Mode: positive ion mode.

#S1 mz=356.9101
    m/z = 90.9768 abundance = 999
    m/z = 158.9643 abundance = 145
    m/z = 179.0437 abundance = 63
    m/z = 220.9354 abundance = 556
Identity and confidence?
Likely inorganic or metal-containing ion. It comes off at 875 s.

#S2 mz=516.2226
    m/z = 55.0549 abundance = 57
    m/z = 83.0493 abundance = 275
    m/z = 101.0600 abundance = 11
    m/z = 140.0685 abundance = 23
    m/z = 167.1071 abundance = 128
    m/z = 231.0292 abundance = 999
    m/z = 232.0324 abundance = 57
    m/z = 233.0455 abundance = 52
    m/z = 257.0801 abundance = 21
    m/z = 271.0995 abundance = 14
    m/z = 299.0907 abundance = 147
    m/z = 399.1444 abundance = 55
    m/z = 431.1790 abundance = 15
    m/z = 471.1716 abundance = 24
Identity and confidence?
Fragments with one fitting formula: 167.1071 C10H15O2+, 83.0493 C5H7O+, 55.0549 C4H7+. It comes off at 851 s.

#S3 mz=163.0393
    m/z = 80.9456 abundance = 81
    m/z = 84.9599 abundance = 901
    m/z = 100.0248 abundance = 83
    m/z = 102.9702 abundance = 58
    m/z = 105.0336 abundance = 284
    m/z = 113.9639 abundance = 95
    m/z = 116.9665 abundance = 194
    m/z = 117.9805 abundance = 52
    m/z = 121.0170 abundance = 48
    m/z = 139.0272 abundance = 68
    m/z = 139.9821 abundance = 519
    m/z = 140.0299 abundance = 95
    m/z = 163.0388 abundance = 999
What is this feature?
Best ion formula, uncertain: C9H7O3+. This spectrum alone may not be enough to confirm it. It comes off at 828 s.

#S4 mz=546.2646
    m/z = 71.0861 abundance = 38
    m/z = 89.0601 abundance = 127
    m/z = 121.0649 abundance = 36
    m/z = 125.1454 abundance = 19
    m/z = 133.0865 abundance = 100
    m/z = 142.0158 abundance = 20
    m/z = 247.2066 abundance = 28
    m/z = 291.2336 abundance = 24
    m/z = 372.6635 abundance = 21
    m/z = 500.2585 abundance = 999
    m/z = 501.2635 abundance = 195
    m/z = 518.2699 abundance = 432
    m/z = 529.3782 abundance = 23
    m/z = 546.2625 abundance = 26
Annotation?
Neutral losses: CO to 518.2699, CH2O2 to 500.2585. Fragments with one fitting formula: 133.0865 C6H13O3+, 89.0601 C4H9O2+. It comes off at 765 s.

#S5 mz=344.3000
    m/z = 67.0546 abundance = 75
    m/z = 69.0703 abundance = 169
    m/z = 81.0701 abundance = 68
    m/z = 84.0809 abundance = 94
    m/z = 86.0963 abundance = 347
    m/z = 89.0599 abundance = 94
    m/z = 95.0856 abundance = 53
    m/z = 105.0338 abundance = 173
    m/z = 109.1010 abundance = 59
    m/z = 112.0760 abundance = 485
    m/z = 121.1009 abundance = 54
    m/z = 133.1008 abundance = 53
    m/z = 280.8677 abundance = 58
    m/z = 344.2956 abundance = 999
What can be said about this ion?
Fragments with one fitting formula: 133.1008 C10H13+, 121.1009 C9H13+, 112.0760 C6H10NO+, 109.1010 C8H13+, 95.0856 C7H11+, 89.0599 C4H9O2+, 86.0963 C5H12N+, 84.0809 C5H10N+, 81.0701 C6H9+, 69.0703 C5H9+, 67.0546 C5H7+. Commonly read as 89.0599 (polyethylene glycol unit), 86.0963 (leucine or isoleucine immonium), 84.0809 (lysine or pipecolate immonium), though other structures fit. It comes off at 805 s.

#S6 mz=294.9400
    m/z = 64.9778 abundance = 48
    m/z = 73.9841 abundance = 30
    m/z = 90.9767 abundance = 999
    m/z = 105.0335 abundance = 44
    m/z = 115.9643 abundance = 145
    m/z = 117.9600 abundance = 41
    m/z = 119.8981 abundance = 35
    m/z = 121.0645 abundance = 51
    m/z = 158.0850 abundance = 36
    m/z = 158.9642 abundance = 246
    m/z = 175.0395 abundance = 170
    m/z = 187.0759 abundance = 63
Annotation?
Likely inorganic or metal-containing ion. It comes off at 808 s.

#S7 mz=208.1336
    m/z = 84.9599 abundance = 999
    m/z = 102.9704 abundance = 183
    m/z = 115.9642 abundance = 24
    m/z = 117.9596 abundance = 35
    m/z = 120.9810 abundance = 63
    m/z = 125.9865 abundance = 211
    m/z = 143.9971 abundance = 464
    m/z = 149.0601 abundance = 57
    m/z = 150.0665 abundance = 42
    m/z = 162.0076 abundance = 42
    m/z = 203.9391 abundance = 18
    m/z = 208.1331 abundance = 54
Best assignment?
Best ion formula, uncertain: C12H18NO2+. Some main peaks are unassigned, so the spectrum may be mixed. It comes off at 864 s.

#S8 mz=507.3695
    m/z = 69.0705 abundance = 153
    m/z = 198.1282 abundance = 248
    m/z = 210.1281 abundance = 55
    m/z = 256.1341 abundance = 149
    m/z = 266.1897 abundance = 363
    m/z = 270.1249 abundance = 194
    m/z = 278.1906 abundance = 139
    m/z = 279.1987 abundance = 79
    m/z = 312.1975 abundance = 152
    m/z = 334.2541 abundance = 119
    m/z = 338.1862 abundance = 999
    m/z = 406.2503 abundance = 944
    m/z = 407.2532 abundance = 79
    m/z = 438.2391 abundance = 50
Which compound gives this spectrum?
Fragments with one fitting formula: 69.0705 C5H9+. Candidate ion formulas, none certain: C31H47N4O2+ (score 0.12, explains 80%). It comes off at 766 s.

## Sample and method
Acquired on: Q-Exactive plus
Method: MS1 resolution 35K, TOP4
Material: NIH standard mixture
Run type: standard
Dose: concentration level 1
Data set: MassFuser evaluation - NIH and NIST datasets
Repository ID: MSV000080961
